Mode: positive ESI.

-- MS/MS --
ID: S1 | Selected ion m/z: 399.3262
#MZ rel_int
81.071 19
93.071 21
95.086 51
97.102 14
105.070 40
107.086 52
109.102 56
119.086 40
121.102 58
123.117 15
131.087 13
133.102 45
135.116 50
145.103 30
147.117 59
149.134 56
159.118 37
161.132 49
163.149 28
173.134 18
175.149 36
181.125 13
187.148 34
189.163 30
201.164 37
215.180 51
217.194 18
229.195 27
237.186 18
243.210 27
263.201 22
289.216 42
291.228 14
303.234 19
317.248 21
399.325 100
Low-mass fragments fit 163.149 C12H19+, 159.118 C12H15+, 147.117 C11H15+, 145.103 C11H13+, 133.102 C10H13+, 131.087 C10H11+, 123.117 C9H15+, 121.102 C9H13+, 119.086 C9H11+, 109.102 C8H13+, 107.086 C8H11+, 105.070 C8H9+, 97.102 C7H13+, 95.086 C7H11+, 81.071 C6H9+. Observed at 6.9 min.

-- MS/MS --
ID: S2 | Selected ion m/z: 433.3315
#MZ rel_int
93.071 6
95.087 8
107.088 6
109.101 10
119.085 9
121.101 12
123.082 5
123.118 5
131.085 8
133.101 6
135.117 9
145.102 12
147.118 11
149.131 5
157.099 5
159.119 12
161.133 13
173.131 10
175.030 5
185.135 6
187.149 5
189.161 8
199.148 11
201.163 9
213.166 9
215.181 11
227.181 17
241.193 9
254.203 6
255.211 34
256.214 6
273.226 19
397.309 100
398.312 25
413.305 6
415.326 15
Ion formula C27H45O4+; adduct and structure open. A better scan would help confirm this. Observed at 6.6 min.

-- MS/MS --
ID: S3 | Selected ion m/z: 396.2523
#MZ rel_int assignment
81.070 6 C6H9+
84.082 6 C5H10N+
95.090 5
109.068 5
109.100 5
119.086 5 C9H11+
123.043 4
145.103 5
149.135 5
153.053 7
155.010 7 C3H8O5P+
159.117 5 C12H15+
193.089 8
223.093 5
224.238 100 C15H30N+ loss of C3H9O6P
226.246 6
242.248 15
263.123 6
322.215 11 C15H33NO4P+ loss of C3H6O2
378.233 5
394.223 6
Tentative composition C18H39NO6P+. A better scan would help confirm this. Observed at 5.6 min.

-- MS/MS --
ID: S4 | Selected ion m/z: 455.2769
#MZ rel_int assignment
93.071 9 C7H9+
95.087 16 C7H11+
98.985 50 H4O4P+
107.086 9 C8H11+
109.103 7
121.101 18 C9H13+
123.043 12
123.082 10
123.117 8 C9H15+
133.103 8
135.116 7
137.058 11
145.102 11 C11H13+
147.117 14 C11H15+
149.096 7
149.133 6 C11H17+
155.011 100 C3H8O5P+
156.014 7
159.115 15
161.133 8 C12H17+
173.022 10 C3H10O6P+
173.132 9
185.135 7
187.147 17
189.162 11
191.142 7
197.079 8
201.164 9 C15H21+
209.081 7
219.140 12 C14H19O2+
229.048 12 C6H14O7P+
253.107 6
313.271 15
314.278 8
397.199 14
453.295 24
Tentative composition C21H44O8P+. Class: Glycerophospholipids. A better scan would help confirm this. Observed at 6.5 min.

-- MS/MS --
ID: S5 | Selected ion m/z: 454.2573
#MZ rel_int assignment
81.072 7
88.040 22 C3H6NO2+
95.087 6 C7H11+
97.102 11 C7H13+
98.985 24 H4O4P+
107.085 7
109.101 10 C8H13+
119.086 11 C9H11+
121.101 13
123.042 11
123.081 5 C8H11O+
133.104 5
135.116 7
145.101 7 C11H13+
147.116 14
149.134 7 C11H17+
155.010 84 C3H8O5P+
156.014 6
159.116 6
173.133 7 C13H17+
175.150 11 C13H19+
176.092 6 C7H14NO4+
185.132 7
187.147 7
189.166 5
191.141 9
201.163 6
227.181 5 C17H23+
236.237 48
237.237 7
238.251 13
269.244 7
282.243 100
283.228 60 C17H31O3+ loss of C3H10NO5P
284.229 7
285.245 10 C17H33O3+ loss of C3H8NO5P
Tentative composition C20H41NO8P+. Observed at 5.9 min.

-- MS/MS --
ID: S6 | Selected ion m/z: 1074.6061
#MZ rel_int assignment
261.126 4
314.184 2 C13H24N5O4+
342.183 7
374.213 5
461.259 3
489.251 16
490.248 6
491.265 4
560.320 6
586.366 3
588.318 26
589.324 6
620.350 4
673.401 3
701.407 21
702.406 8
733.427 4
784.443 6
785.448 3
848.440 12
849.450 6
869.530 2
897.530 5
898.524 5
933.529 3
934.535 3 C54H72N5O9+ loss of C2H12N4OS
961.526 23 C50H73N8O9S+ loss of C6H11NO
962.526 15 C54H72N7O7S+ loss of C2H12N2O3
963.524 7 C53H71N8O7S+ loss of C3H13NO3
982.625 2
1010.608 6
1011.608 6 C56H81N7O10+•
1012.618 2 C56H82N7O10+ loss of H2N2S
1046.601 5
1047.618 4
1074.605 100 C56H84N9O10S+ precursor
Ion C56H84N9O10S+, likely [M+H]+ of C56H83N9O10S; structure open. Class: Carboxylic acids and derivatives. Observed at 6.0 min.
Chance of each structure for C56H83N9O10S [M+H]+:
  CCC(C)C1N=C(O)C(CC(C)C)N=C(O)C(CC[S+](C)[O-])N=C(O)C(C(C)CC)N=C(O)C(C(C)C)N=C(O)C(Cc2ccccc2)N=C(O)C(Cc2ccccc2)N=C(O)C2CCCN2C(=O)C2CCCN2C1=O: 0.49
  Cyclolinopeptide C, CCC(C)C1NC(=O)C(CC[S+](C)[O-])NC(=O)C(C(C)CC)NC(=O)C(C(C)C)NC(=O)C(Cc2ccccc2)NC(=O)C(Cc2ccccc2)NC(=O)C2CCCN2C(=O)C2CCCN2C(=O)C(C(C)CC)NC1=O: 0.18
  not listed: 0.33

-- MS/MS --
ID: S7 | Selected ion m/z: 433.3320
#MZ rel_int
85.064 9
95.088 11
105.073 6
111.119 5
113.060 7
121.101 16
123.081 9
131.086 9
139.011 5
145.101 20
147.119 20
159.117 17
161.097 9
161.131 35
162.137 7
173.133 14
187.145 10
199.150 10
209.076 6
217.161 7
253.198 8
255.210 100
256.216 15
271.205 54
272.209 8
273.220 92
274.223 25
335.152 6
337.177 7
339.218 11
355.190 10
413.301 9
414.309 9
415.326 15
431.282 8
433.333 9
Ion formula C27H45O4+; adduct and structure open. A better scan would help confirm this. Observed at 7.0 min.

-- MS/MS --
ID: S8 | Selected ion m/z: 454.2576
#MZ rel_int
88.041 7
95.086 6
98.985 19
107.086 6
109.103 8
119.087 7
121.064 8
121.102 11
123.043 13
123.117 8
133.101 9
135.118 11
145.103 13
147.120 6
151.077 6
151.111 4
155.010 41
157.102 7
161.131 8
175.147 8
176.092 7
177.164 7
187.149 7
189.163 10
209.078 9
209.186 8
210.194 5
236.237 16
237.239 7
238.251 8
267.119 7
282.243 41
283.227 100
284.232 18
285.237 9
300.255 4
Tentative composition C20H41NO8P+. A better scan would help confirm this. Observed at 5.9 min.

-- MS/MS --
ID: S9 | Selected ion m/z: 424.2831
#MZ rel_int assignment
84.081 2
97.065 2
98.990 2
119.087 3
123.044 4
133.102 2
137.097 2
147.117 3
155.009 6
161.133 3
173.134 2
177.163 2
181.084 3
235.133 2
237.149 2
251.125 2
252.270 100 C17H34N+ loss of C3H9O6P
253.271 19
265.104 2
270.279 27
271.284 4
307.158 1
350.246 5
351.250 3
365.198 1
383.184 3
406.273 7 C20H41NO5P+ loss of H2O
407.272 2
424.283 9 C20H43NO6P+ precursor
Ion C20H43NO6P+, likely [M+H]+ of C20H42NO6P; structure open. Class: Glycerophospholipids. Observed at 6.2 min.

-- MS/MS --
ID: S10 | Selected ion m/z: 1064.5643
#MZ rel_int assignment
245.130 27
261.127 14
334.157 10
374.209 26
392.197 47
393.199 8
447.210 21
487.296 10
505.281 8
550.279 13
551.282 10
560.289 22
561.297 13
578.279 42
579.281 12
594.281 8
663.360 9
673.376 20
691.364 38
692.366 19
765.400 8
774.387 9
820.451 9
838.397 33
839.401 23
840.387 10
888.481 8
924.491 12
951.481 66
952.478 33 C50H66N9O8S+ loss of C7H12O
953.482 13
1000.570 21 C56H74N9O8+ loss of CH4OS
1001.581 11 C56H75N9O8+•
1036.564 12
1037.573 9
1064.566 100 C57H78N9O9S+ precursor
Ion formula C57H78N9O9S+; adduct and structure open. Class: Carboxylic acids and derivatives. Observed at 6.4 min.

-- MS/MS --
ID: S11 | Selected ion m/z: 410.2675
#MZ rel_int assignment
84.080 1
95.086 2
98.985 6 H4O4P+
107.085 1
119.088 1
123.040 1
139.007 1
147.085 1
155.009 10
163.072 2
163.113 2
175.154 2
179.100 2
187.148 1
203.151 1
223.095 1
237.110 2
238.254 100 C16H32N+ loss of C3H9O6P
239.223 1
239.256 14
256.264 17 C16H34NO+ loss of C3H7O5P
257.267 4
325.166 2
336.229 4
349.159 1
392.254 3
393.262 1
410.267 6 C19H41NO6P+ precursor
Ion C19H41NO6P+, likely [M+H]+ of C19H40NO6P; structure open. A better scan would help confirm this. Observed at 5.9 min.

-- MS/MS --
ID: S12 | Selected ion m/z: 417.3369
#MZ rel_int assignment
81.071 21 C6H9+
93.071 17 C7H9+
95.087 25 C7H11+
105.071 15 C8H9+
107.086 24 C8H11+
109.102 39 C8H13+
119.086 34 C9H11+
121.103 20 C9H13+
123.118 17 C9H15+
133.102 30 C10H13+
135.117 42 C10H15+
145.101 42 C11H13+
147.117 53 C11H15+
149.132 33 C11H17+
159.117 30 C12H15+
161.133 58 C12H17+
163.149 27 C12H19+
173.132 16
175.148 38 C13H19+
187.148 14 C14H19+
189.164 33
201.166 33
213.165 15 C16H21+
215.179 35
229.196 24 C17H25+ loss of C10H20O3
237.184 17
243.210 32
255.212 13 C19H27+ loss of C8H18O3
263.201 17 C17H27O2+ loss of C10H18O
289.216 27
303.232 17
357.229 19
397.309 28
398.314 14
399.326 100
400.329 32
Ion formula C27H45O3+; adduct and structure open. A better scan would help confirm this. Observed at 6.9 min.

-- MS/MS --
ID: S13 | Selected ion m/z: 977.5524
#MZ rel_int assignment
183.150 11 C10H19N2O+
211.145 19
261.127 19
358.214 42
359.218 9
360.196 23
374.212 12
408.193 16
443.300 10
471.300 24
472.297 8
473.281 9
505.277 9
507.264 13
521.282 19
554.335 7
590.370 7
618.332 26
619.337 13
620.346 19
621.348 8
703.421 9
717.437 7
731.416 23
732.419 10
765.402 9
830.483 35
831.489 17
864.471 11 C45H66N7O8S+ loss of C6H11NO
865.475 8 C49H65N6O6S+ loss of C2H12N2O3
878.485 12
879.485 8
913.558 11 C50H73N8O8+ loss of CH4OS
949.555 14
950.560 9
977.554 100 C51H77N8O9S+ precursor
Tentatively Cyclolinopeptide E, CCC(C)C1NC(=O)C(Cc2ccccc2)NC(=O)C(C(C)CC)NC(=O)C2CCCN2C(=O)C(Cc2ccccc2)NC(=O)C(C(C)C)NC(=O)C(C(C)CC)NC(=O)C(CC[S+](C)[O-])NC1=O or a related isomer (C51H76N8O9S, [M+H]+). Class: Carboxylic acids and derivatives. Observed at 6.2 min.
Chance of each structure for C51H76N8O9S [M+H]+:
  CCC(C)C1N=C(O)C(Cc2ccccc2)N=C(O)C(CC(C)C)N=C(O)C2CCCN2C(=O)C(Cc2ccccc2)N=C(O)C(C(C)C)N=C(O)C(CC(C)C)N=C(O)C(CC[S+](C)[O-])N=C1O: 0.30
  Cyclolinopeptide E, CCC(C)C1NC(=O)C(Cc2ccccc2)NC(=O)C(C(C)CC)NC(=O)C2CCCN2C(=O)C(Cc2ccccc2)NC(=O)C(C(C)C)NC(=O)C(C(C)CC)NC(=O)C(CC[S+](C)[O-])NC1=O: 0.10
  not listed: 0.60

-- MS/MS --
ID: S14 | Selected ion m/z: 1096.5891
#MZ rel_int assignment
159.078 3 C6H11N2O3+
253.105 3
410.270 6
525.295 4
635.331 4
1032.592 59
1033.599 30
1034.604 12
1096.588 100 C56H83N9NaO10S+ precursor
Tentatively CCC(C)C1N=C(O)C(CC(C)C)N=C(O)C(CC[S+](C)[O-])N=C(O)C(C(C)CC)N=C(O)C(C(C)C)N=C(O)C(Cc2ccccc2)N=C(O)C(Cc2ccccc2)N=C(O)C2CCCN2C(=O)C2CCCN2C1=O or a related isomer (C56H83N9O10S, [M+Na]+). Class: Carboxylic acids and derivatives. Observed at 6.0 min.
Chance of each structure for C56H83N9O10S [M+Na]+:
  CCC(C)C1N=C(O)C(CC(C)C)N=C(O)C(CC[S+](C)[O-])N=C(O)C(C(C)CC)N=C(O)C(C(C)C)N=C(O)C(Cc2ccccc2)N=C(O)C(Cc2ccccc2)N=C(O)C2CCCN2C(=O)C2CCCN2C1=O: 0.26
  Cyclolinopeptide C, CCC(C)C1NC(=O)C(CC[S+](C)[O-])NC(=O)C(C(C)CC)NC(=O)C(C(C)C)NC(=O)C(Cc2ccccc2)NC(=O)C(Cc2ccccc2)NC(=O)C2CCCN2C(=O)C2CCCN2C(=O)C(C(C)CC)NC1=O: 0.14
  not listed: 0.60

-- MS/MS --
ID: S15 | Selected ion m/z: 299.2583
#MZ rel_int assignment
67.056 6
69.072 25
71.088 20
79.054 7 C6H7+
81.071 68 C6H9+
83.088 19
85.065 9 C5H9O+
91.056 11
93.071 15 C7H9+
95.087 100 C7H11+
96.091 7
97.067 5
97.102 32 C7H13+
99.080 18 C6H11O+
107.085 24 C8H11+ loss of C10H24O3
109.101 54 C8H13+ loss of C10H22O3
119.084 18
121.064 5
121.102 19 C9H13+ loss of C9H22O3
123.117 25 C9H15+ loss of C9H20O3
125.096 7 C8H13O+ loss of C10H22O2
127.113 6 C8H15O+ loss of C10H20O2
133.101 18
135.118 23 C10H15+ loss of C8H20O3
137.099 7
137.133 10 C10H17+ loss of C8H18O3
141.127 12 C9H17O+ loss of C9H18O2
147.116 17
149.133 25 C11H17+ loss of C7H18O3
151.149 10 C11H19+ loss of C7H16O3
161.132 16
163.148 10
165.166 6
175.149 10
235.240 7
263.237 9 C18H31O+ loss of 2 H2O
Ion C18H35O3+, likely [M+H]+ of C18H34O3; structure open. Class: Fatty Acyls. A better scan would help confirm this. Observed at 7.1 min.
Chance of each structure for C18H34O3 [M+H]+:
  9-Oxooctadecanoic acid, CCCCCCCCCC(=O)CCCCCCCC(=O)O: 0.41
  10-Oxooctadecanoic acid, CCCCCCCCC(=O)CCCCCCCCC(=O)O: 0.05
  FA 18:1+1O, CCCCCCCCC1OC1CCCCCCCC(=O)O: 0.04
  not listed: 0.50

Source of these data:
Species: Ceratotherium simum simum
Instrument: maXis
Preparation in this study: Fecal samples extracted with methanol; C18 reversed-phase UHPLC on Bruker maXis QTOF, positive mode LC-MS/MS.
Extract: methanol
Material: feces
Method: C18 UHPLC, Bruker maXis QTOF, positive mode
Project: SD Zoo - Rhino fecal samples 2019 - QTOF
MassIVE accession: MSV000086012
